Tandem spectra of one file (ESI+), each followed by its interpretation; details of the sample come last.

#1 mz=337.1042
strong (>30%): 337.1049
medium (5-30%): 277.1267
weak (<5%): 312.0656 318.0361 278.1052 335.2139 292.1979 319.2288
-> Tentative composition C18H18NaO5+. This ion alone may not settle the call. Retention 5.6 min.

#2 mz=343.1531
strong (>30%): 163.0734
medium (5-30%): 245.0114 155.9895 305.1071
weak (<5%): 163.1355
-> Composition C20H23O5+; not identified further. A better scan would help confirm this. Much of the strong signal is not assigned to this ion. Retention 5.3 min.

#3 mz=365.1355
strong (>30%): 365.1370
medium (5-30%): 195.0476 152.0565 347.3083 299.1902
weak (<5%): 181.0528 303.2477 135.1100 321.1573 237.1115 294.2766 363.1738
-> Tentative composition C20H22NaO5+. This ion alone may not settle the call. Retention 4.9 min.

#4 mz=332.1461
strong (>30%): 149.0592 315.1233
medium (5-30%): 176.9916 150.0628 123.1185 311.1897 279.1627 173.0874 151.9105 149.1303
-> Tentative composition C18H22NO5+. A better scan would help confirm this. (p = 0.85). Retention 5.4 min.
Possible structures for C18H18O5 [M+NH4]+ (probability): Diethylene glycol dibenzoate, O=C(OCCOCCOC(=O)c1ccccc1)c1ccccc1 0.29 | none of these 0.71
Assigned peaks: 149.0592 C9H9O2+ | 315.1233 C18H19O5+ loss of NH3

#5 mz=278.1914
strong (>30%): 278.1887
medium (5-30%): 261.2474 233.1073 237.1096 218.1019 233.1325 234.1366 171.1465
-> Tentative composition C20H24N+. A better scan would help confirm this. Retention 5.3 min.

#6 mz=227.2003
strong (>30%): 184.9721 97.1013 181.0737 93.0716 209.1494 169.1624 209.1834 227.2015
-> Composition C14H27O2+; not identified further. A better scan would help confirm this. Much of the strong signal is not assigned to this ion. Retention 4.9 min.

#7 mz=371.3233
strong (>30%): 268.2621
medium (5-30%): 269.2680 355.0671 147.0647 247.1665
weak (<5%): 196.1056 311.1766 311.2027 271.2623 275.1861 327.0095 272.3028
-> Tentative composition C21H43N2O3+. A better scan would help confirm this. (p = 0.77). Retention 5.2 min.
Assigned peaks: 268.2621 C17H34NO+

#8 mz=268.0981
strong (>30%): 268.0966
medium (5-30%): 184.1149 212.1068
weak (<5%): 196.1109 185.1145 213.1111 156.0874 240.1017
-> Tentative composition C16H14NO3+. A better scan would help confirm this. Retention 5.0 min.

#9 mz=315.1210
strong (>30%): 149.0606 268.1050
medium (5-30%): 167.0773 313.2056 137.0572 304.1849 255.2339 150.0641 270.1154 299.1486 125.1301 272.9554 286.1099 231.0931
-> Tentative composition C18H19O5+. A better scan would help confirm this. Much of the strong signal is not assigned to this ion. Retention 5.3 min.

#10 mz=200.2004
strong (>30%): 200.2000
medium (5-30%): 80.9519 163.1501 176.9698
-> Tentative composition C12H26NO+. Retention 5.5 min.

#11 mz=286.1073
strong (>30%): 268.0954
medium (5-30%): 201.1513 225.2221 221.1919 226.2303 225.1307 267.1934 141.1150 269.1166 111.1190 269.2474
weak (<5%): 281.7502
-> Likely formula C16H15NO4 ([M+H]+, ion C16H16NO4+). Retention 5.0 min.

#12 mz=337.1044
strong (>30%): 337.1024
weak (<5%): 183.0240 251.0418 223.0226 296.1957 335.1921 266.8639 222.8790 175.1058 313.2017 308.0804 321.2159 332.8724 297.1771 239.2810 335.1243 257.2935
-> Tentative composition C18H18NaO5+. This ion alone may not settle the call. Retention 5.2 min.

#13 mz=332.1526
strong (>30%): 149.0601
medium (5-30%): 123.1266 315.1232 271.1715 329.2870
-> Tentative composition C15H26NO5S+. (p = 0.61). Retention 5.5 min.
Assigned peaks: 149.0601 C9H9O2+ | 315.1232 C15H23O5S+ loss of NH3

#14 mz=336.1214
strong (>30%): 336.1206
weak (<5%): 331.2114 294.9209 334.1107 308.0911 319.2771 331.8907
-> Tentative composition C18H19NNaO4+. This ion alone may not settle the call. Retention 5.1 min.

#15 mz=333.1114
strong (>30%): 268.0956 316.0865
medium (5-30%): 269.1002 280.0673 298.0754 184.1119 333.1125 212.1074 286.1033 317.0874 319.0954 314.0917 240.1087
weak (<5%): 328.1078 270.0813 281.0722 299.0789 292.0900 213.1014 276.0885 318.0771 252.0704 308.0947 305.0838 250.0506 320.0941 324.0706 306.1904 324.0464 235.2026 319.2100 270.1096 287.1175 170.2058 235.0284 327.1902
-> Losses from the precursor: NH3 to 316.0865, H2O + NH3 to 298.0754. No formula scored well. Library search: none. Retention 5.0 min.

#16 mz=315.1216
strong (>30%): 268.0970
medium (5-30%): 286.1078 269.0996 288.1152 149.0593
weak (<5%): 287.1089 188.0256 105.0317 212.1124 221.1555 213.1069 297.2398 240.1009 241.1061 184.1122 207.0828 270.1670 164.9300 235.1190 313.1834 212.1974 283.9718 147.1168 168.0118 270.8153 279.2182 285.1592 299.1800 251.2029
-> Tentative composition C18H19O5+. A better scan would help confirm this. Much of the strong signal is not assigned to this ion. Retention 5.0 min.

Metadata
Instrument: maXis
Preparation in this study: Skin swabs from face locations; LC-MS/MS on a maXis QTOF instrument.
This injection: run type: pooled QC
Dataset: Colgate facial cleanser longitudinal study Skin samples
Tags: Facial cleanser, skin, temporal
Repository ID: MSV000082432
